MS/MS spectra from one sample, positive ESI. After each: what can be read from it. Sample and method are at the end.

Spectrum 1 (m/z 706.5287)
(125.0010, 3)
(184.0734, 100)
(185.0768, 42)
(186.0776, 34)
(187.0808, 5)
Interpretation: Likely the lipid PC 30:1 (C38H74NO8P, [M+H]+). What was isolated is the M+2 isotope of that ion. Eluted at 348 s.

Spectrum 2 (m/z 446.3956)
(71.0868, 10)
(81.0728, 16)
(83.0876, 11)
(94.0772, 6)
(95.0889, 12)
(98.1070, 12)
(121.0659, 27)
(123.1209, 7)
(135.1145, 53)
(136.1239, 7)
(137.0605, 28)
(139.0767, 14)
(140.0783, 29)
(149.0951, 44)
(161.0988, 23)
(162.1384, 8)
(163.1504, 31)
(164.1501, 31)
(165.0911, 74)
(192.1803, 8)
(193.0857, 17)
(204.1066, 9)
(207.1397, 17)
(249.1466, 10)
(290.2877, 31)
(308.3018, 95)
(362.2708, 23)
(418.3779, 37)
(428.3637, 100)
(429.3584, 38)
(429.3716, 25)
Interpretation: Precursor loses NH3 to 429.3716. By mass alone: 137.0605 C8H9O2+, 121.0659 C8H9O+. Eluted at 356 s.

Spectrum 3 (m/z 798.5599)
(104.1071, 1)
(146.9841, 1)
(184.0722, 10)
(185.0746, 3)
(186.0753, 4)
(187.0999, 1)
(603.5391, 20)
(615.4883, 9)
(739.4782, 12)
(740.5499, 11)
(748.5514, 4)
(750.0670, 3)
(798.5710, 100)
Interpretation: Tentatively the lipid PC 34:1;O (C42H82NO9P, [M+Na]+). Eluted at 360 s.

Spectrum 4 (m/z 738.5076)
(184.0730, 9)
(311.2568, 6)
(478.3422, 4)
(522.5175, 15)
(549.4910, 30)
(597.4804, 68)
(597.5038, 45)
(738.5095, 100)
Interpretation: Ion formula probably C41H73NO8P+. Class: Glycerophospholipids. Eluted at 361 s.
Peaks:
- 738.5095 precursor
- 311.2568 C19H35O3+
- 184.0730 C5H15NO4P+

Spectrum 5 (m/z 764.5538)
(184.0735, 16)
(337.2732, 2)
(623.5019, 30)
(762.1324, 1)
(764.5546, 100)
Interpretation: Ion formula probably C42H80NNaO7P+. This spectrum alone may not be enough to confirm it. Eluted at 362 s.

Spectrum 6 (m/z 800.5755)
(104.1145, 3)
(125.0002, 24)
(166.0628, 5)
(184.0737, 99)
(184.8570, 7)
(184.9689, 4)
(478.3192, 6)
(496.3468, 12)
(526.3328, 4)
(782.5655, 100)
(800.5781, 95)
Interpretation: Ion formula probably C44H83NO9P+. Class: Glycerophospholipids. A better scan would help confirm this. Eluted at 370 s.
Peaks:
- 800.5781 precursor
- 478.3192 C27H44NO6+
- 184.0737 C5H15NO4P+
- 166.0628 C5H13NO3P+
- 125.0002 C2H6O4P+

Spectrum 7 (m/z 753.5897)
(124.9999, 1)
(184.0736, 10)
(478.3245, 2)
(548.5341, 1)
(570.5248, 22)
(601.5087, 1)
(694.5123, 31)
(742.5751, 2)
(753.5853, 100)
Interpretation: Likely the lipid SM 36:1;O2 (C41H83N2O6P, [M+Na]+). Eluted at 391 s.
Peaks:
- 753.5853 precursor
- 694.5123 C38H74NNaO6P+ loss of C3H9N

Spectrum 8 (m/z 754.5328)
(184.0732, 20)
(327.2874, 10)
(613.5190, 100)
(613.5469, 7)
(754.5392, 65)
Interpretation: Ion formula probably C40H78NNaO8P+. Class: Glycerophospholipids. Eluted at 396 s.
Peaks:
- 754.5392 precursor
- 613.5190 C38H70NaO4+

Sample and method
Species named by the depositors: Homo sapiens/Rattus norvegicus
Method: QTOF positive mode
Study: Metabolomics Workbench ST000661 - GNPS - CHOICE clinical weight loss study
